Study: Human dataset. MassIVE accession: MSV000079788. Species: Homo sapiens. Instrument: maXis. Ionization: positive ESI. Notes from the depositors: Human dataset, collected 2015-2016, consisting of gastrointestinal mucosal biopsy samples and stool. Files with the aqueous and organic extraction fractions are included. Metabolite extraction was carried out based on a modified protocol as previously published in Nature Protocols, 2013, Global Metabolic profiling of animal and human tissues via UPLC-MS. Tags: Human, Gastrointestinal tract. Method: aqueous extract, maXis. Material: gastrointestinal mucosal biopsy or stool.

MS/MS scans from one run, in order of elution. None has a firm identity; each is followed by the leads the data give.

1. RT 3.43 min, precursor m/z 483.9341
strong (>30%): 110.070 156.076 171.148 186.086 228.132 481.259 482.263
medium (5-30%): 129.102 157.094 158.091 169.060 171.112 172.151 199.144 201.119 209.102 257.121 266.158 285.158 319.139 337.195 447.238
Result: No formula scored well. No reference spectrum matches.

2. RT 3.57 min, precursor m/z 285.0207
strong (>30%): 108.045 [C6H6NO+] 156.011 [C6H6NO2S+]
medium (5-30%): 92.050 [C6H6N+] 109.048 130.016 [C4H5ClN3+] 157.013
Result: Likely Sulfachloropyridazine, Nc1ccc(S(=O)(=O)Nc2ccc(Cl)nn2)cc1 (C10H9ClN4O2S, [M+H]+). Class: Benzene and substituted derivatives.
Chance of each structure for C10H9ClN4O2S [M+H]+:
  Sulfachloropyridazine, Nc1ccc(S(=O)(=O)Nc2ccc(Cl)nn2)cc1 0.78
  Sulfaclozine, Nc1ccc(S(=O)(=O)Nc2cncc(Cl)n2)cc1 0.04
  not listed 0.18

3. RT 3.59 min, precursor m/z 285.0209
strong (>30%): 108.045 [C6H6NO+] 156.011 [C6H6NO2S+]
medium (5-30%): 92.049 [C6H6N+] 109.047 130.016 [C4H5ClN3+] 157.014
weak (<5%): 132.013
Result: Likely Sulfachloropyridazine, Nc1ccc(S(=O)(=O)Nc2ccc(Cl)nn2)cc1 (C10H9ClN4O2S, [M+H]+). Class: Benzene and substituted derivatives.
Chance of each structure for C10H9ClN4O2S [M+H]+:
  Sulfachloropyridazine, Nc1ccc(S(=O)(=O)Nc2ccc(Cl)nn2)cc1 0.78
  Sulfaclozine, Nc1ccc(S(=O)(=O)Nc2cncc(Cl)n2)cc1 0.04
  not listed 0.18

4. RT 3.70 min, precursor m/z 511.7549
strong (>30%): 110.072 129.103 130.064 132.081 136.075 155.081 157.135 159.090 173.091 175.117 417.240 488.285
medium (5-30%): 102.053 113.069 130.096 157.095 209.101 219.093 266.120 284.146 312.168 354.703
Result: Small ions: 132.081 C9H10N+, 130.096 C5H12N3O+. No formula scored well. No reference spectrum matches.

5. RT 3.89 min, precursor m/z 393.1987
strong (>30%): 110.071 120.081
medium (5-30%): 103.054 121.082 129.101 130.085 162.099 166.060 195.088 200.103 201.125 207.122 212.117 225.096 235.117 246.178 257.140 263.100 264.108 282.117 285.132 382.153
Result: Small ions: 120.081 C8H10N+, 103.054 C8H7+. No formula scored well. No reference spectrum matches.

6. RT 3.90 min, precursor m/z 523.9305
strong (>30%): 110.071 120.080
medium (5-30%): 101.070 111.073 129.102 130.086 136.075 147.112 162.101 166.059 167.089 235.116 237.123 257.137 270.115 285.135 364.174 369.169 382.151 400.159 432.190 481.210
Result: Small ions: 120.080 C8H10N+, 101.070 C4H9N2O+. No formula scored well. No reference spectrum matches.

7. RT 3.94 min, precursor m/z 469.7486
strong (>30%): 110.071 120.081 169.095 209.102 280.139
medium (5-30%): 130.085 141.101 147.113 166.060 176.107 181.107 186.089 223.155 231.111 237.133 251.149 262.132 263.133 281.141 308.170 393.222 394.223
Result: Small ions: 120.081 C8H10N+. No formula scored well. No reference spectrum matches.

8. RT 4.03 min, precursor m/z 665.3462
strong (>30%): 318.164 [C13H24N3O6+] 622.024
medium (5-30%): 102.055 [C4H8NO2+] 104.048 [C7H6N+] 120.081 [C8H10N+] 129.102 [C6H13N2O+] 136.075 [C8H10NO+] 141.103 [C7H13N2O+] 147.111 168.061 [C3H10N3O5+] 171.111 195.112 [C10H15N2O2+] 199.105 201.125 212.102 [C9H14N3O3+] 235.118 240.097 [C10H14N3O4+] 282.140 [C8H20N5O6+] 373.186 465.227 540.006 623.025
Result: Likely formula C31H48N6O10 ([M+H]+, ion C31H49N6O10+). Class: Polypeptides. This scan alone may not settle the call.

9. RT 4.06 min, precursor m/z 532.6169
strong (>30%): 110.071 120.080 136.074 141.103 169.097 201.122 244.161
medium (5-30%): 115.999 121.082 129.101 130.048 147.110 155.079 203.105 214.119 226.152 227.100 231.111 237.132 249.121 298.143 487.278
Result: Small ions: 141.103 C7H13N2O+, 120.080 C8H10N+. No formula scored well. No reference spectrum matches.

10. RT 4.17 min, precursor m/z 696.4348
strong (>30%): 133.086 [C6H13O3+] 177.111 [C8H17O4+]
medium (5-30%): 101.069 110.070 130.046 134.089 136.073 157.084 [C8H13O3+] 173.054 175.094 183.148 221.142 226.156 237.119 244.101 [C7H18NO8+] 244.131 282.134 [C14H20NO5+] 354.780 502.158 522.753 679.409 [C30H63O16+ loss of NH3] 680.417
Result: HO-PEG15-OH, OCCOCCOCCOCCOCCOCCOCCOCCOCCOCCOCCOCCOCCOCCOCCO; C30H62O16, [M+NH4]+. No standard was run. This scan alone may not settle the call.
Chance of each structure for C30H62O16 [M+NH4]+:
  HO-PEG15-OH, OCCOCCOCCOCCOCCOCCOCCOCCOCCOCCOCCOCCOCCOCCOCCO 0.92
  not listed 0.08

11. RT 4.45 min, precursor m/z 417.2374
strong (>30%): 102.053 133.086 136.076 [C8H10NO+] 159.090 170.061 177.113 221.134 229.155 [C11H21N2O3+] 241.155 [C12H21N2O3+]
medium (5-30%): 124.077 144.074 145.071 155.098 155.995 176.145 186.066 195.105 266.063 268.110 287.151 313.212 [C16H29N2O4+] 341.231
Result: Tentative composition C23H33N2O5+. This scan alone may not settle the call.

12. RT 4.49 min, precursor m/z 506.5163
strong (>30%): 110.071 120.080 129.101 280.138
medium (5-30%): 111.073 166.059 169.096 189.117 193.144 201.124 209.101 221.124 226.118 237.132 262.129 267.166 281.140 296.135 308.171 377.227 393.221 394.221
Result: Small ions: 120.080 C8H10N+. No formula scored well. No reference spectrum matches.

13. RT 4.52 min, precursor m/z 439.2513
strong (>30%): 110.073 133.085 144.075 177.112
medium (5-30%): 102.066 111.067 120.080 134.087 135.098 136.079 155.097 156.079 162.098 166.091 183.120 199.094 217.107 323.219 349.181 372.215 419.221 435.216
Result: Small ions: 144.075 C5H10N3O2+. No formula scored well. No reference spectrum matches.

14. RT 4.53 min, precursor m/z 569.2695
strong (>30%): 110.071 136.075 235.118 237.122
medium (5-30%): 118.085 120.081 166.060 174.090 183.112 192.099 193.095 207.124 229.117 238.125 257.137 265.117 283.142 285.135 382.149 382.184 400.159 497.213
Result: Small ions: 120.081 C8H10N+, 118.085 C5H12NO2+. No formula scored well. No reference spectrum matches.

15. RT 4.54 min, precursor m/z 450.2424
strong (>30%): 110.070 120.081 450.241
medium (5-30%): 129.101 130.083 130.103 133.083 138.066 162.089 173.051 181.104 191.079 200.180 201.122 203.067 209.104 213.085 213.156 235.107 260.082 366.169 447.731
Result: Small ions: 120.081 C8H10N+. No formula scored well. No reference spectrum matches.

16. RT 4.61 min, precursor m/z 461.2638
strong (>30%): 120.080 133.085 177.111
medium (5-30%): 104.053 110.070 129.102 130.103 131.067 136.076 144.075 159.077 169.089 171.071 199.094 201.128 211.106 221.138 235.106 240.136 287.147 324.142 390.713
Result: Small ions: 144.075 C5H10N3O2+. No formula scored well. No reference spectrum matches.

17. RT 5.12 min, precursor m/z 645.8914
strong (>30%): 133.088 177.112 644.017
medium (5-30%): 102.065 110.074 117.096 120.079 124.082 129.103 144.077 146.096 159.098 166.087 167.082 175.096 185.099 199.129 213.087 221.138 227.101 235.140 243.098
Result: Small ions: 146.096 C10H12N+, 129.103 C6H13N2O+, 102.065 C3H8N3O+. No formula scored well. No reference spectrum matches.

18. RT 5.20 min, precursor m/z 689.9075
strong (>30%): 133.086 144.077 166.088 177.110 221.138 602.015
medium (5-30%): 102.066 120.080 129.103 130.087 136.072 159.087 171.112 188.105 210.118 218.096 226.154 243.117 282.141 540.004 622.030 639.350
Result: Small ions: 130.087 C6H12NO2+, 129.103 C6H13N2O+. No formula scored well. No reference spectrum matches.

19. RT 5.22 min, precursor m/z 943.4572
strong (>30%): 279.115 318.165
medium (5-30%): 171.112 [C8H15N2O2+] 199.106 221.111 251.121 280.116 300.155 319.167 330.180 348.136 366.145 392.197 461.219 465.234 479.230 495.202 580.292 598.301 608.287 626.298 943.456 [C45H67N8O12S+ (precursor)]
Result: Tentative composition C45H67N8O12S+.

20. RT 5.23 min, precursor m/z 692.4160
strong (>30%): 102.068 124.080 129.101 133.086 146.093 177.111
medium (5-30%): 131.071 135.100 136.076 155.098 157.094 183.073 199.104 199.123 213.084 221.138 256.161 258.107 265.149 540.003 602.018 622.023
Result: Small ions: 136.076 C8H10NO+. No formula scored well. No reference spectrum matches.

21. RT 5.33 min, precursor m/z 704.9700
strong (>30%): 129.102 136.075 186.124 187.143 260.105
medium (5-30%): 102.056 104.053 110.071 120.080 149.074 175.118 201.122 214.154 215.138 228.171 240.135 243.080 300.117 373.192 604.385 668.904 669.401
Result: Small ions: 120.080 C8H10N+, 102.056 C4H8NO2+. No formula scored well. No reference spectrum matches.

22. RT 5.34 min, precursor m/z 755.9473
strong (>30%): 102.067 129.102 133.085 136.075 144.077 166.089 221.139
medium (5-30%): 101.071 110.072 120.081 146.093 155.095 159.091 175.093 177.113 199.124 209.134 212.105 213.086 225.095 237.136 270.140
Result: Small ions: 120.081 C8H10N+, 101.071 C4H9N2O+. No formula scored well. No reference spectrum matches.
